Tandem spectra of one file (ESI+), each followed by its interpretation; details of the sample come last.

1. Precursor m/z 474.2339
mz 81.0705 abund 312 <C6H9+>; mz 93.0705 abund 179 <C7H9+>; mz 95.0861 abund 334 <C7H11+>; mz 105.0703 abund 183 <C8H9+>; mz 107.0860 abund 283 <C8H11+>; mz 109.1016 abund 263 <C8H13+>; mz 119.0859 abund 237 <C9H11+>; mz 124.1123 abund 559 <C8H14N+>; mz 135.0806 abund 176 <C9H11O+>; mz 142.1228 abund 1000 <C8H16NO+>; mz 147.0806 abund 177 <C10H11O+>; mz 213.0924 abund 177 <C14H13O2+>; mz 245.1170 abund 200 <C15H17O3+>; mz 259.0976 abund 189 <C15H15O4+>; mz 287.1286 abund 261; mz 301.1075 abund 181; mz 301.1444 abund 204; mz 305.1390 abund 216; mz 315.1234 abund 274; mz 333.1343 abund 219; mz 347.1497 abund 371 <C19H23O6+ (C3H13NO4 lost)>; mz 365.1615 abund 235 <C19H25O7+ (C3H11NO3 lost)>; mz 375.1446 abund 278 <C20H23O7+ (C2H13NO3 lost)>; mz 379.1794 abund 240; mz 393.1550 abund 244 <C20H25O8+ (C2H11NO2 lost)>; mz 407.1708 abund 409 <C21H27O8+ (CH9NO2 lost)>; mz 425.1869 abund 332; mz 456.3481 abund 341.
Call: Best ion formula, uncertain: C22H36NO10+. Another ion of the same compound would help confirm this. (p = 0.61). Observed at 492 s.

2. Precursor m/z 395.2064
mz 119.0859 abund 777 <C9H11+>; mz 145.1014 abund 525 <C11H13+>; mz 147.0806 abund 824 <C10H11O+>; mz 147.1169 abund 654 <C11H15+>; mz 157.1010 abund 559 <C12H13+>; mz 171.1170 abund 591 <C13H15+>; mz 173.0961 abund 555 <C12H13O+>; mz 175.1117 abund 595 <C12H15O+>; mz 187.1116 abund 535 <C13H15O+>; mz 215.1069 abund 812 <C14H15O2+ (C7H16O5 lost)>; mz 217.1222 abund 529 <C14H17O2+ (C7H14O5 lost)>; mz 225.0921 abund 536; mz 229.1221 abund 602 <C15H17O2+ (C6H14O5 lost)>; mz 243.1012 abund 601; mz 257.1175 abund 730; mz 257.1537 abund 591 <C17H21O2+ (C4H10O5 lost)>; mz 275.1282 abund 567 <C16H19O4+ (C5H12O3 lost)>; mz 285.1129 abund 721; mz 285.1490 abund 698 <C18H21O3+ (C3H10O4 lost)>; mz 299.1646 abund 717 <C19H23O3+ (C2H8O4 lost)>; mz 303.1232 abund 688; mz 303.1595 abund 706 <C18H23O4+ (C3H8O3 lost)>; mz 317.1388 abund 525 <C18H21O5+ (C3H10O2 lost)>; mz 317.1754 abund 978 <C19H25O4+ (C2H6O3 lost)>; mz 345.1703 abund 794 <C20H25O5+ (CH6O2 lost)>; mz 363.1431 abund 559; mz 363.1811 abund 653 <C20H27O6+ (CH4O lost)>; mz 395.2080 abund 1000 <C21H31O7+ (precursor)>.
Call: C21H31O7+; most likely C21H30O7 as [M+H]+. No structure assigned. (p = 0.75). Observed at 495 s.

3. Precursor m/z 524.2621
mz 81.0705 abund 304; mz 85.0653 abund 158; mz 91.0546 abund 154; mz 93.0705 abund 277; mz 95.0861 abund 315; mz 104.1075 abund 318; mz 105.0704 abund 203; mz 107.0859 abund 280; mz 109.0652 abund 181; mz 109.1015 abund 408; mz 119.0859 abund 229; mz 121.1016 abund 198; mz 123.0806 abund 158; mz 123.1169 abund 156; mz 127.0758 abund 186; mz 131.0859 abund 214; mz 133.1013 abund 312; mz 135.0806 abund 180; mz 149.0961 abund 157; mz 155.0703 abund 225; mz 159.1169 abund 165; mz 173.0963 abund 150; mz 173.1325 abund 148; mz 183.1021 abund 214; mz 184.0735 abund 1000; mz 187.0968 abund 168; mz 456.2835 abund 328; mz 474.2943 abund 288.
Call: Small ions: 173.1325 C13H17+, 173.0963 C12H13O+, 159.1169 C12H15+, 155.0703 C8H11O3+, 149.0961 C10H13O+, 135.0806 C9H11O+, 133.1013 C10H13+, 131.0859 C10H11+, 127.0758 C7H11O2+, 123.1169 C9H15+, 123.0806 C8H11O+, 121.1016 C9H13+, 119.0859 C9H11+, 109.1015 C8H13+, 109.0652 C7H9O+, 107.0859 C8H11+, 105.0704 C8H9+, 104.1075 C5H14NO+, 95.0861 C7H11+, 93.0705 C7H9+, 91.0546 C7H7+, 85.0653 C5H9O+, 81.0705 C6H9+. Commonly read as 104.1075 (choline), 91.0546 (benzyl or tropylium), though other structures fit. Observed at 649 s.

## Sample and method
Source given for the study: environmental samples
Instrument: Q Exactive
Extract: solid-phase extraction, PPL cartridge
Material: seawater dissolved organic matter
Setting: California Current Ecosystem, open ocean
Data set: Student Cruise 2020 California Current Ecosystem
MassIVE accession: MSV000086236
